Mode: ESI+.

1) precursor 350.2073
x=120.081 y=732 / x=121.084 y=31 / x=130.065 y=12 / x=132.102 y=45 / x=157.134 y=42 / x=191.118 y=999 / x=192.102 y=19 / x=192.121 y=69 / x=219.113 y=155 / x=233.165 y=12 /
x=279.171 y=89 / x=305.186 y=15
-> [M+H]+ of C18H27N3O4; a weak lead is Ala-Phe-Leu, CC(C)CC(NC(=O)C(Cc1ccccc1)NC(=O)C(C)N)C(=O)O or something close to it. Estimated probability 0.51. It comes off at 3.1 min.
Assigned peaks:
279.171 = C15H23N2O3+ loss of C3H5NO
219.113 = C12H15N2O2+ loss of C6H13NO2
191.118 = C11H15N2O+ loss of C7H13NO3
157.134 = C8H17N2O+ loss of C10H11NO3
132.102 = C6H14NO2+
Ranked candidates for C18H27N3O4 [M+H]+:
Ala-Phe-Leu, CC(C)CC(NC(=O)C(Cc1ccccc1)NC(=O)C(C)N)C(=O)O, p=11%
Ala-Phe-Ile, CCC(C)C(NC(=O)C(Cc1ccccc1)NC(=O)C(C)N)C(=O)O, p=6%
other, p=83%

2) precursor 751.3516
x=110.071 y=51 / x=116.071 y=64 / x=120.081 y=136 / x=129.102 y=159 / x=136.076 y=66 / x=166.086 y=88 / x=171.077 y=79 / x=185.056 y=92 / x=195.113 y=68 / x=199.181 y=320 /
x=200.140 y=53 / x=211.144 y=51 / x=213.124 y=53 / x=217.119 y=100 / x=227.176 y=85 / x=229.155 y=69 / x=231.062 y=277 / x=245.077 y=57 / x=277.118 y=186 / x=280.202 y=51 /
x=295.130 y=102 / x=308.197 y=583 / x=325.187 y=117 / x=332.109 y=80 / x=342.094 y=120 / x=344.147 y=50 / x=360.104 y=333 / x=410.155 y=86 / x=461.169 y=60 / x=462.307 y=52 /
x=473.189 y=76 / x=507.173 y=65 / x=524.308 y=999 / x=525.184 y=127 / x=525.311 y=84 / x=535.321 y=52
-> Ion C34H51N6O13+, likely [M+H]+ of C34H50N6O13; structure open. This scan alone may not settle the call. Estimated probability 0.84. It comes off at 3.1 min.
Assigned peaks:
525.184 = C22H29N4O11+
507.173 = C22H27N4O10+
473.189 = C19H29N4O10+
360.104 = C13H18N3O9+
342.094 = C13H16N3O8+
332.109 = C12H18N3O8+
325.187 = C15H25N4O4+
308.197 = C16H26N3O3+
280.202 = C15H26N3O2+
277.118 = C14H17N2O4+
245.077 = C9H13N2O6+
231.062 = C8H11N2O6+
229.155 = C11H21N2O3+
227.176 = C12H23N2O2+
217.119 = C9H17N2O4+
213.124 = C10H17N2O3+
211.144 = C11H19N2O2+
200.140 = C9H18N3O2+
199.181 = C11H23N2O+
195.113 = C10H15N2O2+
185.056 = C7H9N2O4+
171.077 = C7H11N2O3+
166.086 = C9H12NO2+
136.076 = C8H10NO+
116.071 = C5H10NO2+
110.071 = C5H8N3+

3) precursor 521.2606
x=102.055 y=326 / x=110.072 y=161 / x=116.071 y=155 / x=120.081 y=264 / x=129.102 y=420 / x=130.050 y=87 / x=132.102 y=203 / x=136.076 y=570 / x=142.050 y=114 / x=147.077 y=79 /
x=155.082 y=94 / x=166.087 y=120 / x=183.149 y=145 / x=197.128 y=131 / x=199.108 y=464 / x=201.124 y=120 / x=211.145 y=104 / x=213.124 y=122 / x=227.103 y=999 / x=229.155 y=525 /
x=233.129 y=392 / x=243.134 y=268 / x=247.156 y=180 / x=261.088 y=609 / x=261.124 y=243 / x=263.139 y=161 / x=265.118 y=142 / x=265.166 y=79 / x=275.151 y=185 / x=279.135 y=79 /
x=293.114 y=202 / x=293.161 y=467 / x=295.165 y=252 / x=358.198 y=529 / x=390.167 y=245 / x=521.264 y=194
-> Ion C25H37N4O8+, likely [M+H]+ of C25H36N4O8; structure open. Estimated probability 0.89. It comes off at 2.9 min.
Assigned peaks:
521.264 = C25H37N4O8+ (precursor)
390.167 = C19H24N3O6+ loss of C6H13NO2
358.198 = C16H28N3O6+ loss of C9H9NO2
295.165 = C15H23N2O4+
293.161 = C14H21N4O3+
293.114 = C14H17N2O5+
279.135 = C14H19N2O4+
275.151 = C14H19N4O2+
265.166 = C13H21N4O2+
265.118 = C13H17N2O4+
263.139 = C14H19N2O3+
261.124 = C14H17N2O3+
261.088 = C13H13N2O4+
247.156 = C13H19N4O+
243.134 = C11H19N2O4+
233.129 = C13H17N2O2+
229.155 = C11H21N2O3+
227.103 = C10H15N2O4+
213.124 = C10H17N2O3+
211.145 = C11H19N2O2+
201.124 = C9H17N2O3+
199.108 = C9H15N2O3+
197.128 = C10H17N2O2+
183.149 = C10H19N2O+
166.087 = C9H12NO2+
155.082 = C7H11N2O2+
147.077 = C5H11N2O3+
142.050 = C6H8NO3+
136.076 = C8H10NO+
132.102 = C6H14NO2+
130.050 = C5H8NO3+
116.071 = C5H10NO2+
110.072 = C5H8N3+
102.055 = C4H8NO2+

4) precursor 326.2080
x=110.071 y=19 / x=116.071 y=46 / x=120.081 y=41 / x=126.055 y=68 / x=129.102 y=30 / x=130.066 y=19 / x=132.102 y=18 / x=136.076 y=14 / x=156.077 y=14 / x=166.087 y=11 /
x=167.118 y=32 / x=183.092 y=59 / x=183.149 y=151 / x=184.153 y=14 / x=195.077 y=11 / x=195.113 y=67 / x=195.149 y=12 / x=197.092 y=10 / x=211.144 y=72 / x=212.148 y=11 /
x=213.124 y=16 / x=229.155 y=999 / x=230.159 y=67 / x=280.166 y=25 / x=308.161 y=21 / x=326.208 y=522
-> [M+H]+ of C16H27N3O4; a weak lead is Pro-Pro-Ile, CCC(C)C(NC(=O)C1CCCN1C(=O)C1CCCN1)C(=O)O or something close to it. Likely class: Polypeptides. Estimated probability 0.51. It comes off at 2.9 min.
Assigned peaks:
326.208 = C16H28N3O4+ (precursor)
229.155 = C11H21N2O3+ loss of C5H7NO
211.144 = C11H19N2O2+ loss of C5H9NO2
195.113 = C10H15N2O2+ loss of C6H13NO2
183.149 = C10H19N2O+ loss of C6H9NO3
126.055 = C6H8NO2+
116.071 = C5H10NO2+
Ranked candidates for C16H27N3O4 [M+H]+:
Pro-Ile-Pro, CCC(C)C(NC(=O)C1CCCN1)C(=O)N1CCCC1C(=O)O, p=20%
Pro-Pro-Ile, CCC(C)C(NC(=O)C1CCCN1C(=O)C1CCCN1)C(=O)O, p=11%
Pro-Leu-Pro, CC(C)CC(NC(=O)C1CCCN1)C(=O)N1CCCC1C(=O)O, p=8%
Pro-Pro-Leu, CC(C)CC(NC(=O)C1CCCN1C(=O)C1CCCN1)C(=O)O, p=5%
other, p=56%

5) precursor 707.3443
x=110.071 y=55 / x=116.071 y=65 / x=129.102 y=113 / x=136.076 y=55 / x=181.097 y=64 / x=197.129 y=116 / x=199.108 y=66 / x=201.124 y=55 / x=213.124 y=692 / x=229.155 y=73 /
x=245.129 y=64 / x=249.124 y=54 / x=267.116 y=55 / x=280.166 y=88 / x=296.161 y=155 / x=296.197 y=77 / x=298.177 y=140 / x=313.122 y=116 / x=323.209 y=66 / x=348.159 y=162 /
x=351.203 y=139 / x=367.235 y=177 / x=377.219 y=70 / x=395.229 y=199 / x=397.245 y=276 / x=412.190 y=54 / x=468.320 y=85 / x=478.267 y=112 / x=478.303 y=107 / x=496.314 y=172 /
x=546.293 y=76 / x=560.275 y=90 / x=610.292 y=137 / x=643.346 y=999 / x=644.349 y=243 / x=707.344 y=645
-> Best ion formula, uncertain: C32H52N4NaO12+. This scan alone may not settle the call. Estimated probability 0.78. It comes off at 3.0 min.
Assigned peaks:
707.344 = C32H52N4NaO12+ (precursor)
643.346 = C31H51N2O12+ loss of CHN2Na
478.267 = C26H37N3NaO4+
468.320 = C26H43N3NaO3+
412.190 = C13H31N3NaO10+
348.159 = C22H22NO3+
313.122 = C22H17O2+
298.177 = C14H24N3O4+
296.197 = C15H26N3O3+
296.161 = C14H22N3O4+
280.166 = C14H22N3O3+
267.116 = C21H15+
249.124 = C13H17N2O3+
245.129 = C14H17N2O2+
229.155 = C11H21N2O3+
213.124 = C10H17N2O3+
201.124 = C9H17N2O3+
199.108 = C9H15N2O3+
197.129 = C10H17N2O2+
181.097 = C9H13N2O2+
136.076 = C8H10NO+
116.071 = C5H10NO2+
110.071 = C5H8N3+

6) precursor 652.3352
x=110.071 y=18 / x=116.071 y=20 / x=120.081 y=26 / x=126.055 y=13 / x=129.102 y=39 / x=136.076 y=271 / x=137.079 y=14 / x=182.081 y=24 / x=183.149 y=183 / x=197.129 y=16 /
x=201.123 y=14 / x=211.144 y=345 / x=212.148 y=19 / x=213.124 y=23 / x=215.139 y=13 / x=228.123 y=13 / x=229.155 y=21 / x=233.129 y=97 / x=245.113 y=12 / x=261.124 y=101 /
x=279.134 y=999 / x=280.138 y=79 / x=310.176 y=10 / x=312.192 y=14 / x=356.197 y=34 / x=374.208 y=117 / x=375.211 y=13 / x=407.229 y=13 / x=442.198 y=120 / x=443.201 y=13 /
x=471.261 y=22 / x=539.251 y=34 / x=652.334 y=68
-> [M+H]+ of C34H45N5O8; a weak lead is CC(C)CC(N)C(=O)N1CCCC1C(=O)NC(Cc1ccc(O)cc1)C(=O)N1CCCC1C(=O)NC(Cc1ccc(O)cc1)C(=O)O or something close to it. Estimated probability 0.51. It comes off at 3.0 min.
Assigned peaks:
652.334 = C34H46N5O8+ (precursor)
442.198 = C23H28N3O6+
374.208 = C20H28N3O4+
279.134 = C14H19N2O4+
261.124 = C14H17N2O3+
233.129 = C13H17N2O2+
211.144 = C11H19N2O2+
183.149 = C10H19N2O+
136.076 = C8H10NO+
Ranked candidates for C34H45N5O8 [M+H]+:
CC(C)CC(N)C(=O)N1CCCC1C(=O)NC(Cc1ccc(O)cc1)C(=O)N1CCCC1C(=O)NC(Cc1ccc(O)cc1)C(=O)O, p=24%
CCC(C)C(N)C(=O)N1CCCC1C(=O)NC(Cc1ccc(O)cc1)C(=O)N1CCCC1C(=O)NC(Cc1ccc(O)cc1)C(=O)O (in silico), p=4%
other, p=72%

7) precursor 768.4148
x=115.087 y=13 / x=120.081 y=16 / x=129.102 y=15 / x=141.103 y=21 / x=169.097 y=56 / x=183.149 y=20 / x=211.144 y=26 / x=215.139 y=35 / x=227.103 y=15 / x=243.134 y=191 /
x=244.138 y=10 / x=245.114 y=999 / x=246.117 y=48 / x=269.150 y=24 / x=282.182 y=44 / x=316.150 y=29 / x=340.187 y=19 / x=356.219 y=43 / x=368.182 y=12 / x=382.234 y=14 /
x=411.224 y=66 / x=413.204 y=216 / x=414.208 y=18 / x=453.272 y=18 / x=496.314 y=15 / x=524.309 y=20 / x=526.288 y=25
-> Best ion formula, uncertain: C35H58N7O12+. Estimated probability 0.71. It comes off at 2.9 min.
Assigned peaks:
282.182 = C14H24N3O3+
245.114 = C10H17N2O5+
243.134 = C11H19N2O4+
169.097 = C8H13N2O2+

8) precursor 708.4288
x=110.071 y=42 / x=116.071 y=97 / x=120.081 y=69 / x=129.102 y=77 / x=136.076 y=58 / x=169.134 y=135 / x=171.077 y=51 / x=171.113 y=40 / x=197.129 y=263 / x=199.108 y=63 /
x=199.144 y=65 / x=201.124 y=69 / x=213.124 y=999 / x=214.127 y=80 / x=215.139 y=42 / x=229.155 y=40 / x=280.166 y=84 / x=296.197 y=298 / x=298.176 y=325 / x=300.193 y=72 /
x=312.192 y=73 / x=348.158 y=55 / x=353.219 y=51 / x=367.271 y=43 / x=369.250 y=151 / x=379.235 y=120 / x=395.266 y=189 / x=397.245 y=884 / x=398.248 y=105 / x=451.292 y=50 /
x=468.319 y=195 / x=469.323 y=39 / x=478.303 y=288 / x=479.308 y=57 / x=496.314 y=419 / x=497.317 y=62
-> [M+H]+ of C34H57N7O9; probably CC(C)C(NC(=O)C(NC(=O)C1CCCN1C(=O)C(N)C(C)O)C(C)C)C(=O)NC(C(=O)N1CCCC1C(=O)N1CCCC1C(=O)O)C(C)C or a near isomer. Likely class: Polypeptides. Estimated probability 0.79. It comes off at 2.9 min.
Assigned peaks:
496.314 = C24H42N5O6+
468.319 = C23H42N5O5+
397.245 = C19H33N4O5+
395.266 = C20H35N4O4+
379.235 = C19H31N4O4+
369.250 = C18H33N4O4+
367.271 = C19H35N4O3+
353.219 = C17H29N4O4+
348.158 = C18H18N7O+
298.176 = C14H24N3O4+
296.197 = C15H26N3O3+
280.166 = C14H22N3O3+
215.139 = C10H19N2O3+
213.124 = C10H17N2O3+
201.124 = C9H17N2O3+
199.144 = C10H19N2O2+
199.108 = C9H15N2O3+
197.129 = C10H17N2O2+
171.113 = C8H15N2O2+
171.077 = C7H11N2O3+
169.134 = C9H17N2O+
136.076 = C8H10NO+
116.071 = C5H10NO2+
110.071 = C5H8N3+
Ranked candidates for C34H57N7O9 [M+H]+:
CC(C)C(NC(=O)C(NC(=O)C1CCCN1C(=O)C(N)C(C)O)C(C)C)C(=O)NC(C(=O)N1CCCC1C(=O)N1CCCC1C(=O)O)C(C)C, p=79%
other, p=21%

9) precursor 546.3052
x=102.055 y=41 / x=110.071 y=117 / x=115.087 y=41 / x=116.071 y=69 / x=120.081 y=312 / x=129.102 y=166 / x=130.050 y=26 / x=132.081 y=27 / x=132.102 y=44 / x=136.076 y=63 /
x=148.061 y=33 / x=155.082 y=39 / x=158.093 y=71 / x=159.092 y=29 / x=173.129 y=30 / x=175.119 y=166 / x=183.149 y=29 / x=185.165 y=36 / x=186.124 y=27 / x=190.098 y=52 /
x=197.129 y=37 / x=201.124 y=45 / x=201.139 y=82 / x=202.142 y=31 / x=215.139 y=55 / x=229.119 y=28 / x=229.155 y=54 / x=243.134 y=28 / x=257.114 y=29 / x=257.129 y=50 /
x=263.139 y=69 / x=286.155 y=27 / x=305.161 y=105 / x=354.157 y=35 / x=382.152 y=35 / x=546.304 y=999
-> Best ion formula, uncertain: C28H45NNaO8+. The call may need more than this one scan. It comes off at 3.0 min.

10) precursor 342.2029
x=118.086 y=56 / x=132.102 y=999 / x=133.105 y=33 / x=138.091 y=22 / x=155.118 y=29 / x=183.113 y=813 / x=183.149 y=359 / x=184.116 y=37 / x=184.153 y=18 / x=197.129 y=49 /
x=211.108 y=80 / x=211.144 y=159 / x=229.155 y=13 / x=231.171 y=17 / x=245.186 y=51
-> Ion C16H28N3O5+, likely [M+H]+ of C16H27N3O5; structure open. Estimated probability 0.80. It comes off at 2.8 min.
Assigned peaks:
245.186 = C12H25N2O3+ loss of C4H3NO2
211.144 = C11H19N2O2+ loss of C5H9NO3
211.108 = C10H15N2O3+ loss of C6H13NO2
197.129 = C10H17N2O2+ loss of C6H11NO3
183.149 = C10H19N2O+ loss of C6H9NO4
183.113 = C9H15N2O2+ loss of C7H13NO3
132.102 = C6H14NO2+
118.086 = C5H12NO2+

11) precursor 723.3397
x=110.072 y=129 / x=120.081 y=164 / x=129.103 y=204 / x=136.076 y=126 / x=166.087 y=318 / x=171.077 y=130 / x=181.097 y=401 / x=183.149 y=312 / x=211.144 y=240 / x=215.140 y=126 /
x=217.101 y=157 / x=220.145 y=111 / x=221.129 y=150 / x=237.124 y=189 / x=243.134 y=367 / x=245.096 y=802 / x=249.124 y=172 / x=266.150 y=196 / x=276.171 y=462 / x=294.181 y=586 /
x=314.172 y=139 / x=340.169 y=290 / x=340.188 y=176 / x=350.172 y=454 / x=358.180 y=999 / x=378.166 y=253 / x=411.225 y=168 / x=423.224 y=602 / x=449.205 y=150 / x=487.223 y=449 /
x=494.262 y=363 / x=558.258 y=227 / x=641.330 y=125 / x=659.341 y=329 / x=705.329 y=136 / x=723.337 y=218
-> Ion C33H51N6O10S+, likely [M+H]+ of C33H50N6O10S; structure open. Estimated probability 0.76. It comes off at 2.9 min.
Assigned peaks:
723.337 = C33H51N6O10S+ (precursor)
705.329 = C33H49N6O9S+ loss of H2O
641.330 = C32H45N6O8+ loss of CH6O2S
487.223 = C21H35N4O7S+
411.225 = C19H31N4O6+
350.172 = C17H24N3O5+
340.188 = C16H26N3O5+
314.172 = C14H24N3O5+
294.181 = C15H24N3O3+
276.171 = C15H22N3O2+
266.150 = C13H20N3O3+
249.124 = C13H17N2O3+
243.134 = C11H19N2O4+
237.124 = C12H17N2O3+
221.129 = C12H17N2O2+
220.145 = C12H18N3O+
215.140 = C10H19N2O3+
211.144 = C11H19N2O2+
183.149 = C10H19N2O+
181.097 = C9H13N2O2+
171.077 = C7H11N2O3+
166.087 = C9H12NO2+
136.076 = C8H10NO+
110.072 = C5H8N3+

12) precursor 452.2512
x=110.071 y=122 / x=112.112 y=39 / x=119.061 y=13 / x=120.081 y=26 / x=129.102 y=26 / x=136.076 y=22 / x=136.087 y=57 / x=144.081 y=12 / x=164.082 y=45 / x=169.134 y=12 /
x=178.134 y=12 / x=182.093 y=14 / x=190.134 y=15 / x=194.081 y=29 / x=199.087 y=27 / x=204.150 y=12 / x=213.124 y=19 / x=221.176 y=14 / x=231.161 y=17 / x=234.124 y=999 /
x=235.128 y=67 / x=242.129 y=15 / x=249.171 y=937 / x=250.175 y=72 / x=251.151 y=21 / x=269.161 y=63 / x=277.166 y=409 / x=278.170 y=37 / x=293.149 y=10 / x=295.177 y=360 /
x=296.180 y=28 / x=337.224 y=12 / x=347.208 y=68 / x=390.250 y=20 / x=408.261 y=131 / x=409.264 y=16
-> Best ion formula, uncertain: C21H34N5O6+. Estimated probability 0.60. It comes off at 2.9 min.
Assigned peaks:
408.261 = C20H34N5O4+ loss of CO2
347.208 = C18H27N4O3+ loss of C3H7NO3
295.177 = C14H23N4O3+ loss of C7H11NO3
277.166 = C14H21N4O2+ loss of C7H13NO4
269.161 = C12H21N4O3+ loss of C9H13NO3
249.171 = C13H21N4O+
234.124 = C12H16N3O2+
164.082 = C8H10N3O+
136.087 = C7H10N3+
110.071 = C5H8N3+

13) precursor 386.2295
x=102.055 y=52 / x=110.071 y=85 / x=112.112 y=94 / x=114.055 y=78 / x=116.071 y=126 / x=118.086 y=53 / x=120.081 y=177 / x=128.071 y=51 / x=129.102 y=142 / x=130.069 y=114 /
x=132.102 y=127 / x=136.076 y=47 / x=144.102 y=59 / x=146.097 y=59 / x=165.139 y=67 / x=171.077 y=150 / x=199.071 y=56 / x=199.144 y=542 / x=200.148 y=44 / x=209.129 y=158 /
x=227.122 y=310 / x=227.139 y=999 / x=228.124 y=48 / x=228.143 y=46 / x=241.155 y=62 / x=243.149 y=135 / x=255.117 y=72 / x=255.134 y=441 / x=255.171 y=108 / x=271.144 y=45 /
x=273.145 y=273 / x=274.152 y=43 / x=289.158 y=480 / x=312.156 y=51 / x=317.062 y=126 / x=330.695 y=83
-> Ion C18H32N3O6+, likely [M+H]+ of C18H31N3O6; structure open. Estimated probability 0.73. It comes off at 3.1 min.
Assigned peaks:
312.156 = C14H22N3O5+ loss of C4H10O
273.145 = C12H21N2O5+ loss of C6H11NO
271.144 = C16H19N2O2+ loss of C2H13NO4
255.171 = C13H23N2O3+ loss of C5H9NO3
255.134 = C12H19N2O4+ loss of C6H13NO2
243.149 = C15H19N2O+ loss of C3H13NO5
241.155 = C12H21N2O3+ loss of C6H11NO3
227.139 = C11H19N2O3+ loss of C7H13NO3
209.129 = C11H17N2O2+ loss of C7H15NO4
199.144 = C10H19N2O2+ loss of C8H13NO4
199.071 = C8H11N2O4+ loss of C10H21NO2
171.077 = C7H11N2O3+
165.139 = C10H17N2+
146.097 = C10H12N+
144.102 = C7H14NO2+
136.076 = C8H10NO+
132.102 = C6H14NO2+
128.071 = C6H10NO2+
118.086 = C5H12NO2+
116.071 = C5H10NO2+
114.055 = C5H8NO2+
112.112 = C7H14N+
110.071 = C5H8N3+
102.055 = C4H8NO2+

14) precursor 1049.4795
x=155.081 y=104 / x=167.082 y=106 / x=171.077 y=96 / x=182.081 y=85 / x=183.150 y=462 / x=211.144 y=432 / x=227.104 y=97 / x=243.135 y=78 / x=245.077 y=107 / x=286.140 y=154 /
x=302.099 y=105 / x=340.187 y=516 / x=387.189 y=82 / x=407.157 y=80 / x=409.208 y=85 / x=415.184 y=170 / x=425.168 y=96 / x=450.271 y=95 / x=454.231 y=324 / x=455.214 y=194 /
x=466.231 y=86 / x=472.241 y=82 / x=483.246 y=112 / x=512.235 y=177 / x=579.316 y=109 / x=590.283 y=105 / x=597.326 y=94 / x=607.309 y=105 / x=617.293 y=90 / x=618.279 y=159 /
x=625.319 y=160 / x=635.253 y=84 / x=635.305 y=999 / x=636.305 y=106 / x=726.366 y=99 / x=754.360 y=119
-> Small ions: 171.077 C7H11N2O3+, 167.082 C8H11N2O2+, 155.081 C7H11N2O2+. No formula scored well. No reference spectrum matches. It comes off at 2.9 min.

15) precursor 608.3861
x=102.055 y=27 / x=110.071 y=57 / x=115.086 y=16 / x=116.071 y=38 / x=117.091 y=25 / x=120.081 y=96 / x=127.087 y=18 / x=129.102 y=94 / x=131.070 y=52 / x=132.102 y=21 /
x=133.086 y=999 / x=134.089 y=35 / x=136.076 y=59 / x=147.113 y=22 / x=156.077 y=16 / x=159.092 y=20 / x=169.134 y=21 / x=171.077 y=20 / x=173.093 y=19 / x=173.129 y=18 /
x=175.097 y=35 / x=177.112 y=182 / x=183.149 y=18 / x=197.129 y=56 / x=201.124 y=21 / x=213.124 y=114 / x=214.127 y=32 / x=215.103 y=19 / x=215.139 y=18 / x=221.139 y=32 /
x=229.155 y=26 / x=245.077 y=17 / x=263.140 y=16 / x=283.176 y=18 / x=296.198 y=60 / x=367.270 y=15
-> [M+NH4]+ of C26H54O14, probably HO-PEG13-OH, OCCOCCOCCOCCOCCOCCOCCOCCOCCOCCOCCOCCOCCO. Likely class: Organooxygen compounds. Estimated probability 0.85. It comes off at 3.0 min.
Assigned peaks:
177.112 = C8H17O4+
133.086 = C6H13O3+
131.070 = C6H11O3+
Ranked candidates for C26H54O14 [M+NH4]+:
HO-PEG13-OH, OCCOCCOCCOCCOCCOCCOCCOCCOCCOCCOCCOCCOCCO, p=85%
other, p=15%

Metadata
Source: Mycobacterium sp. BK086
Instrument: Q Exactive
Run details: material: culture supernatant; medium: R2A; strain: Mycobacterium sp. BK086; extract: methanol-water (1:1); method: C18 reverse phase, positive mode, Q Exactive
Data set: Populus trees 153 microbial isolates
